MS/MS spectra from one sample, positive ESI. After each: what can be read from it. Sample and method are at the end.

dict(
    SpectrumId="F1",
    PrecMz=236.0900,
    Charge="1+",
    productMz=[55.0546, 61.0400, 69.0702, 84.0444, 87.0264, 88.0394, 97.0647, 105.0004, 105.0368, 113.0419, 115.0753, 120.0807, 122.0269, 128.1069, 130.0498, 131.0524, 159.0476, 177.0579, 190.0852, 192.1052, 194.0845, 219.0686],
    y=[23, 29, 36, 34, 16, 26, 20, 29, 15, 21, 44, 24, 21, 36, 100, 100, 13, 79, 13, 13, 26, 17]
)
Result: Tentative composition C12H14NO4+. Some main peaks are unassigned, so the spectrum may be mixed. Observed at 59 s.

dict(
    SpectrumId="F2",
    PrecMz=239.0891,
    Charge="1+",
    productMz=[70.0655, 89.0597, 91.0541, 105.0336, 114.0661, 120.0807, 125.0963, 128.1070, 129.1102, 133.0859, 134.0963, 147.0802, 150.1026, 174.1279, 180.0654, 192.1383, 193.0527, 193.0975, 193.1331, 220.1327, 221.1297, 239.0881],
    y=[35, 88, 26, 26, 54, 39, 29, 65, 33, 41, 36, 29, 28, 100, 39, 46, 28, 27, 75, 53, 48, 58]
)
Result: Small ions: 134.0963 C9H12N+, 133.0859 C6H13O3+, 125.0963 C8H13O+, 120.0807 C8H10N+, 114.0661 C4H8N3O+, 89.0597 C4H9O2+, 70.0655 C4H8N+. Commonly read as 133.0859 (polyethylene glycol unit), 120.0807 (phenylalanine immonium), 89.0597 (polyethylene glycol unit), though other structures fit. No confident formula. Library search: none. Observed at 60 s.

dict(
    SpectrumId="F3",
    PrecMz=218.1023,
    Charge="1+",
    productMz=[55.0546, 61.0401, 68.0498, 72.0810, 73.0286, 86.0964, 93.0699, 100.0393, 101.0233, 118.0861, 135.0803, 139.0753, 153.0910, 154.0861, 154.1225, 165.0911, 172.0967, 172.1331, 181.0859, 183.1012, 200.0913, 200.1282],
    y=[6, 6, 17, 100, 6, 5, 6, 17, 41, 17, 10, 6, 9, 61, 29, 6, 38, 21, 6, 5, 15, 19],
    annotation=["C4H7+ (C5H9NO5 lost)", "", "C4H6N+ (C5H10O5 lost)", "C4H10N+ (C5H6O5 lost)", "C3H5O2+ (C6H11NO3 lost)", "C5H12N+ (C4H4O5 lost)", "C7H9+ (C2H7NO5 lost)", "C4H6NO2+ (C5H10O3 lost)", "C4H5O3+ (C5H11NO2 lost)", "C5H12NO2+ (C4H4O3 lost)", "", "C8H11O2+ (CH5NO3 lost)", "", "C8H12NO2+ (CH2O2 + H2O lost)", "", "", "C8H14NO3+ (CH2O2 lost)", "", "", "", "C9H14NO4+ (H2O lost)", ""]
)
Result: Tentatively 2-(3-carboxypropanoylamino)-3-methylbutanoic acid, CC(C)C(NC(=O)CCC(=O)O)C(=O)O (C9H15NO5, [M+H]+). Class: Carboxylic acids and derivatives. Confidence 0.68. Observed at 60 s.
Candidates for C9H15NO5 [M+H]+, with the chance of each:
  0.68 2-(3-carboxypropanoylamino)-3-methylbutanoic acid, CC(C)C(NC(=O)CCC(=O)O)C(=O)O
  0.04 N-(3-carboxypropanoyl)-norvaline, CCCC(NC(=O)CCC(=O)O)C(=O)O
  0.28 other

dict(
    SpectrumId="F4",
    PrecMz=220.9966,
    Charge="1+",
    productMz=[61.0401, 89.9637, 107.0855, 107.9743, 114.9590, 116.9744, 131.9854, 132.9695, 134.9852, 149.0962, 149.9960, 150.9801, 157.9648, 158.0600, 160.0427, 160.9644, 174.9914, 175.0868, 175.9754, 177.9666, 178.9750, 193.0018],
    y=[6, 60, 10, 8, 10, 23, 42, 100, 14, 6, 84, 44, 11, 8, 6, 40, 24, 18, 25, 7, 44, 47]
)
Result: Likely inorganic or metal-containing ion. Confidence 0.80. Observed at 62 s.

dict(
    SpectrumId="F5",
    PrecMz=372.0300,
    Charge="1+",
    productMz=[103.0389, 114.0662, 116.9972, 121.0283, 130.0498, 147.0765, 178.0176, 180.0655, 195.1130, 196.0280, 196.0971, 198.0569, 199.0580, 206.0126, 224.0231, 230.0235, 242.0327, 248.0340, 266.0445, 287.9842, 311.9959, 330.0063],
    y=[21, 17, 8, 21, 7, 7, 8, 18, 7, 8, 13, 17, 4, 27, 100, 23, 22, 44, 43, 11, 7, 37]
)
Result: Small ions: 147.0765 C5H11N2O3+, 130.0498 C5H8NO3+, 114.0662 C4H8N3O+, 103.0389 C4H7O3+. No confident formula. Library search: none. Observed at 62 s.

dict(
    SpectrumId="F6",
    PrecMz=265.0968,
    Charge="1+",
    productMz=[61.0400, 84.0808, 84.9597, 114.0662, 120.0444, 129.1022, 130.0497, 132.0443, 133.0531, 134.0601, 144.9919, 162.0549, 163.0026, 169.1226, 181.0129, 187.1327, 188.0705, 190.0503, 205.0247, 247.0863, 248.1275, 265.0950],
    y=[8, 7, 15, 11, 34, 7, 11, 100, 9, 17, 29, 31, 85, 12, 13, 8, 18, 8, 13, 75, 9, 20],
    annotation=["", "", "", "", "C7H6NO+ (C9H7NO lost)", "", "", "C8H6NO+ (C8H7NO lost)", "", "C8H8NO+ (C8H5NO lost)", "", "C9H8NO2+ (C7H5N lost)", "", "", "", "", "C11H10NO2+ (C5H3N lost)", "", "", "C16H11N2O+ (H2O lost)", "", "C16H13N2O2+ (precursor)"]
)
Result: C16H13N2O2+; most likely C16H12N2O2 as [M+H]+. No structure assigned. Confidence 0.80. Observed at 63 s.
Candidates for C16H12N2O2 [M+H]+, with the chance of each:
  0.29 2-(3-oxo-1,2-dihydroindol-2-yl)-1,2-dihydroindol-3-one, O=C1c2ccccc2NC1C1Nc2ccccc2C1=O
  0.05 3-(2-oxo-1,3-dihydroindol-3-yl)-1,3-dihydroindol-2-one, O=C1Nc2ccccc2C1C1C(=O)Nc2ccccc21
  0.04 1-(3-oxo-1,2-dihydroindol-2-yl)-2H-indol-3-one, O=C1CN(C2Nc3ccccc3C2=O)c2ccccc21
  0.62 other

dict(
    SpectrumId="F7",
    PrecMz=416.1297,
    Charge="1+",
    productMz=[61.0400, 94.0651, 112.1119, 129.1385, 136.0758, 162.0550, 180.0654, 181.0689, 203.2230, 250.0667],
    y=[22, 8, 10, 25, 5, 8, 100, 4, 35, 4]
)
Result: Small ions: 129.1385 C7H17N2+, 112.1119 C7H14N+, 94.0651 C6H8N+. No confident formula. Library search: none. Observed at 63 s.

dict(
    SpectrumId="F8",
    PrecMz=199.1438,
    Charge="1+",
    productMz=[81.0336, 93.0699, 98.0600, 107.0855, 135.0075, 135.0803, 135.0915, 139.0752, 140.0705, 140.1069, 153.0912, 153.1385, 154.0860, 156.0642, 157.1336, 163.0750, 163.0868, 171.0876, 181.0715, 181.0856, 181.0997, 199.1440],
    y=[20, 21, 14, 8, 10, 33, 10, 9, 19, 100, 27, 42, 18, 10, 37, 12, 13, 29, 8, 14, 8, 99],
    annotation=["C5H5O+ (C5H14N2O lost)", "C7H9+ (C3H10N2O2 lost)", "C5H8NO+ (C5H11NO lost)", "C8H11+ (C2H8N2O2 lost)", "", "C9H11O+ (CH8N2O lost)", "C8H11N2+ (C2H8O2 lost)", "C8H11O2+ (C2H8N2 lost)", "C7H10NO2+ (C3H9N lost)", "C8H14NO+ (C2H5NO lost)", "C9H13O2+ (CH6N2 lost)", "C9H17N2+ (CH2O2 lost)", "C8H12NO2+ (C2H7N lost)", "", "C8H17N2O+ (C2H2O lost)", "", "", "", "", "", "", "C10H19N2O2+ (precursor)"]
)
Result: C10H19N2O2+; most likely C10H18N2O2 as [M+H]+. No structure assigned. Confidence 0.76. Observed at 64 s.

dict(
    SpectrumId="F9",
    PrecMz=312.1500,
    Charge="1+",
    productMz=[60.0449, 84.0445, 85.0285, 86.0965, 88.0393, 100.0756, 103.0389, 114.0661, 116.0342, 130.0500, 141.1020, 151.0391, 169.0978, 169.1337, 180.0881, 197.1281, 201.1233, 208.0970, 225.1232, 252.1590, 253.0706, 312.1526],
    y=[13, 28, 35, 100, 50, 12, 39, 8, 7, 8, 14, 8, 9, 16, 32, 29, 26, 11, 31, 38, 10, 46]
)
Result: Small ions: 169.1337 C9H17N2O+, 114.0661 C4H8N3O+, 103.0389 C4H7O3+, 100.0756 C5H10NO+, 88.0393 C3H6NO2+, 86.0965 C5H12N+, 85.0285 C4H5O2+, 84.0445 C4H6NO+, 60.0449 C2H6NO+. Commonly read as 86.0965 (leucine or isoleucine immonium), 84.0445 (glutamate or glutamine fragment), though other structures fit. No confident formula. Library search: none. Observed at 64 s.

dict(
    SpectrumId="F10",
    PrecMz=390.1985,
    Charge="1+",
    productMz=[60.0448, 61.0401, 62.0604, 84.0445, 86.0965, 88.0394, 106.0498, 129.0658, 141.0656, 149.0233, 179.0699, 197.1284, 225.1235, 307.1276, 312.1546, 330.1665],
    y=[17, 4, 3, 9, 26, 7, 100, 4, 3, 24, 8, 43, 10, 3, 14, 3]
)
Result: Small ions: 106.0498 C3H8NO3+, 88.0394 C3H6NO2+, 86.0965 C5H12N+, 84.0445 C4H6NO+, 60.0448 C2H6NO+. Commonly read as 86.0965 (leucine or isoleucine immonium), though other structures fit. No confident formula. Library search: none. Observed at 65 s.

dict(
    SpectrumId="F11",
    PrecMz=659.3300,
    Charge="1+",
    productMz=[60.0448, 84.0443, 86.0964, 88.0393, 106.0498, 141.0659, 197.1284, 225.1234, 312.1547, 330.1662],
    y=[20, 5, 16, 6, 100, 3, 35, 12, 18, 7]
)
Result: Small ions: 106.0498 C3H8NO3+, 88.0393 C3H6NO2+, 86.0964 C5H12N+, 60.0448 C2H6NO+. Commonly read as 86.0964 (leucine or isoleucine immonium), though other structures fit. No confident formula. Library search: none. Observed at 65 s.

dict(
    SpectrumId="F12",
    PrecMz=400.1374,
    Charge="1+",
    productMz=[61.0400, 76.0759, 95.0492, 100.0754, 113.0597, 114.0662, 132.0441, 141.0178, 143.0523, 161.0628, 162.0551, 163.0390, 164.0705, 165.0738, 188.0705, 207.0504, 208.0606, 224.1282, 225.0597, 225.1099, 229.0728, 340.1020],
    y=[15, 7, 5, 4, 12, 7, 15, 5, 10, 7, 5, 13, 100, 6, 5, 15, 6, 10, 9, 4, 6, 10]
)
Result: Formula candidates: C13H26N3O9S+ (score 0.56, explains 95%). If C13H26N3O9S+: fragments: 225.0597 C7H13O8+, 224.1282 C12H18NO3+, 208.0606 C10H10NO4+, 207.0504 C7H11O7+, 188.0705 C11H10NO2+, 164.0705 C9H10NO2+, 163.0390 C9H7O3+, 162.0551 C9H8NO2+, 161.0628 C7H13O2S+, 143.0523 C7H11OS+, 141.0178 C6H5O4+, 132.0441 C8H6NO+, 114.0662 C4H8N3O+, 113.0597 C6H9O2+, 100.0754 C5H10NO+, 95.0492 C6H7O+, 76.0759 C3H10NO+. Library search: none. Observed at 65 s.

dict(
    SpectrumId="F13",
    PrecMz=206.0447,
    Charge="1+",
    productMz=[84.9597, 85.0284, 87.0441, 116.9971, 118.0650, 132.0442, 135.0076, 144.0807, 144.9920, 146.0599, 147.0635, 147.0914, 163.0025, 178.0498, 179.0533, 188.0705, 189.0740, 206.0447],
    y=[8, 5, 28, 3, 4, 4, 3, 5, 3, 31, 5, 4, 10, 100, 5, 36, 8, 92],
    annotation=["", "C4H5O2+ (C6H3NO2 lost)", "", "", "", "", "", "", "", "", "", "", "", "C9H8NO3+ (CO lost)", "", "", "", "C10H8NO4+ (precursor)"]
)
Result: [M+H]+ of C10H7NO4, probably xanthurenic acid, O=C(O)c1cc(O)c2cccc(O)c2n1. Class: Quinolines and derivatives. Confidence 0.73. Observed at 65 s.
Candidates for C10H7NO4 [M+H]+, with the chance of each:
  0.73 xanthurenic acid, O=C(O)c1cc(O)c2cccc(O)c2n1
  0.27 other

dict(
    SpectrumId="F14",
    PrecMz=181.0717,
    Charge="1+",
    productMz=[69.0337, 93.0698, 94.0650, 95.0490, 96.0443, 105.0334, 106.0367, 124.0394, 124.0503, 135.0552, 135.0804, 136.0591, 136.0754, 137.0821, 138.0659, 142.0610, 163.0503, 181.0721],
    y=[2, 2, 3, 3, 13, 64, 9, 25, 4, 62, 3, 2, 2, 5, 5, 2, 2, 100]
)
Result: The ion is C7H9N4O2+. Observed at 66 s.

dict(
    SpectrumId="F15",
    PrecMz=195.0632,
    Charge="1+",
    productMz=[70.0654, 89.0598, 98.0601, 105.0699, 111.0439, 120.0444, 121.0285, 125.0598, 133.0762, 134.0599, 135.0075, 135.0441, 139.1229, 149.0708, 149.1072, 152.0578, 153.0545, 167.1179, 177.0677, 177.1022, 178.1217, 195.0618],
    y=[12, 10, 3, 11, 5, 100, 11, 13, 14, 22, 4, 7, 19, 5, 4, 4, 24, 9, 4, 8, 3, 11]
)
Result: Small ions: 153.0545 C8H9O3+, 125.0598 C7H9O2+, 89.0598 C4H9O2+. No confident formula. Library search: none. Observed at 67 s.

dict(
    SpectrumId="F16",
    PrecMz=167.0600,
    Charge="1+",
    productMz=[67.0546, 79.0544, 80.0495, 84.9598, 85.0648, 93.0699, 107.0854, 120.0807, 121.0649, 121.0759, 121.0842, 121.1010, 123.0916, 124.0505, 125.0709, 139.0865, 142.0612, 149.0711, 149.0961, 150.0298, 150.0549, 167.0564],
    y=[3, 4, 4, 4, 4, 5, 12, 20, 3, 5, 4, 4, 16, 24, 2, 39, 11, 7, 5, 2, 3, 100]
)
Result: Small ions: 85.0648 C5H9O+. No confident formula. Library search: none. Observed at 67 s.

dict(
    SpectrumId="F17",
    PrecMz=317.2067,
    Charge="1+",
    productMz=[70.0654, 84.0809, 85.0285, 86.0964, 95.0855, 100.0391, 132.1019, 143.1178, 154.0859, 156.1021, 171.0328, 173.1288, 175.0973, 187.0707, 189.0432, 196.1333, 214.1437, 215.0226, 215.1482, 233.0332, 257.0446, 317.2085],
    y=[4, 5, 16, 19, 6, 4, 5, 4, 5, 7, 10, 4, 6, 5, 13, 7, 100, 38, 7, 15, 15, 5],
    annotation=["", "C5H10N+", "C4H5O2+", "C5H12N+", "C7H11+", "", "C6H14NO2+ (C9H15NO3 lost)", "", "C8H12NO2+ (C7H17NO3 lost)", "C8H14NO2+ (C7H15NO3 lost)", "", "C8H17N2O2+ (C7H12O3 lost)", "C8H15O4+ (C7H14N2O lost)", "C7H11N2O4+ (C8H18O lost)", "", "C11H18NO2+ (C4H11NO3 lost)", "C11H20NO3+ (C4H9NO2 lost)", "", "", "", "", "C15H29N2O5+ (precursor)"]
)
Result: C15H29N2O5+; most likely C15H28N2O5 as [M+H]+. No structure assigned. Class: Carboxylic acids and derivatives. Confidence 0.75. Observed at 67 s.
Candidates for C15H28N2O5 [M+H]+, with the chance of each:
  0.15 C[N+](C)(CCCNC(=O)CCCCCCC(=O)O)CC(=O)[O-] (in silico)
  0.85 other

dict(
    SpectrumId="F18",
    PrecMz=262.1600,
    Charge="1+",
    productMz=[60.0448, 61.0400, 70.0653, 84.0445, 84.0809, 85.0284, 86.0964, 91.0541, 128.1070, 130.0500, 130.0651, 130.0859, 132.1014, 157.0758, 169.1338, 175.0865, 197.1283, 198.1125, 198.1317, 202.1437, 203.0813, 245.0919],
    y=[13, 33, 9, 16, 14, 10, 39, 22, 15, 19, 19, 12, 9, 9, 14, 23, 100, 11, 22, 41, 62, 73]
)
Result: Small ions: 169.1338 C9H17N2O+, 130.0651 C9H8N+, 128.1070 C7H14NO+, 91.0541 C7H7+, 86.0964 C5H12N+, 85.0284 C4H5O2+, 84.0809 C5H10N+, 84.0445 C4H6NO+, 70.0653 C4H8N+, 60.0448 C2H6NO+. Commonly read as 130.0651 (indole methylene), 91.0541 (benzyl or tropylium), 86.0964 (leucine or isoleucine immonium), though other structures fit. No confident formula. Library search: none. Observed at 67 s.

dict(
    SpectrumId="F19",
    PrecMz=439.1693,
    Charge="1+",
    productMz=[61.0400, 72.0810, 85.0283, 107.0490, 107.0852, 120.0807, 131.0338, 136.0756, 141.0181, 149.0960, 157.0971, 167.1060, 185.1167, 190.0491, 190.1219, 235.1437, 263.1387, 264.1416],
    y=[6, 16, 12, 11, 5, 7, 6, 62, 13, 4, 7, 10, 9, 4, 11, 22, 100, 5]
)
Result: Neutral losses: C6H8O6 to 263.1387. Small ions: 157.0971 C7H13N2O2+, 136.0756 C8H10NO+, 120.0807 C8H10N+, 107.0490 C7H7O+, 85.0283 C4H5O2+, 72.0810 C4H10N+. Commonly read as 136.0756 (tyrosine immonium), though other structures fit. Formula candidates: C24H27N2O4S+ (score 0.11, explains 100%). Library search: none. Observed at 68 s.

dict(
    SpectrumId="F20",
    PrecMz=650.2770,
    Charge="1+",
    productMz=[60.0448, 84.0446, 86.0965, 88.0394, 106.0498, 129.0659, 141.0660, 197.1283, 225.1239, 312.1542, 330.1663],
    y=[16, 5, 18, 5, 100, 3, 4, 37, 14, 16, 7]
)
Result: Small ions: 106.0498 C3H8NO3+, 86.0965 C5H12N+, 60.0448 C2H6NO+. Commonly read as 86.0965 (leucine or isoleucine immonium), though other structures fit. No confident formula. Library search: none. Observed at 68 s.

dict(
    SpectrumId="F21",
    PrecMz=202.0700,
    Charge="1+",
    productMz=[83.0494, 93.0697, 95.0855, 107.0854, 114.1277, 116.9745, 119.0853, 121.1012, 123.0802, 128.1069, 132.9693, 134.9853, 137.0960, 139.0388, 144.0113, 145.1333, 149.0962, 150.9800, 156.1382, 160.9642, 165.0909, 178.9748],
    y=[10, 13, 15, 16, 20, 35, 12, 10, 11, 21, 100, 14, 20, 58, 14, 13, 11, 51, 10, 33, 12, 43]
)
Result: Small ions: 139.0388 C7H7O3+, 123.0802 C8H11O+, 83.0494 C5H7O+. No confident formula. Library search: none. Observed at 68 s.

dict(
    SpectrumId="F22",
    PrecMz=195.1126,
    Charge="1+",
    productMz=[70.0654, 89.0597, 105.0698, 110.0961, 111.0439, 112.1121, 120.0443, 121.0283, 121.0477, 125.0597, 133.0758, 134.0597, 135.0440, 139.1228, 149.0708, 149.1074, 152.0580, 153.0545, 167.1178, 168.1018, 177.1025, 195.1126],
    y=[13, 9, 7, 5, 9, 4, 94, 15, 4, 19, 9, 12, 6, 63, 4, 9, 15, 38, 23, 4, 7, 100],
    annotation=["C4H8N+ (C6H7NO2 lost)", "", "C8H9+ (C2H6N2O2 lost)", "C7H12N+ (C3H3NO2 lost)", "C6H7O2+ (C4H8N2 lost)", "C7H14N+ (C3HNO2 lost)", "C7H6NO+ (C3H9NO lost)", "C7H5O2+ (C3H10N2 lost)", "", "C7H9O2+ (C3H6N2 lost)", "C8H9N2+ (C2H6O2 lost)", "C8H8NO+ (C2H7NO lost)", "C8H7O2+ (C2H8N2 lost)", "C8H15N2+ (C2O2 lost)", "C8H9N2O+ (C2H6O lost)", "C9H13N2+ (CH2O2 lost)", "C7H8N2O2+•", "", "C9H15N2O+ (CO lost)", "", "C10H13N2O+ (H2O lost)", "C10H15N2O2+ (precursor)"]
)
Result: C10H15N2O2+; most likely C10H14N2O2 as [M+H]+. No structure assigned. Confidence 0.75. Observed at 68 s.
Candidates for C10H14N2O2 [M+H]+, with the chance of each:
  0.11 O=C1C2CCCN2C(=O)C2CCCN12
  0.89 other

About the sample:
Organism: Homo sapiens
Acquired on: Q Exactive
Preparation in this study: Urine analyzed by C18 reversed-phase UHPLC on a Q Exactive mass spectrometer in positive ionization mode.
Sample: method: C18 RP-UHPLC positive mode, Q Exactive; clinical group: healthy; material: urine
Study: SEED Grants - - Urine
Accession: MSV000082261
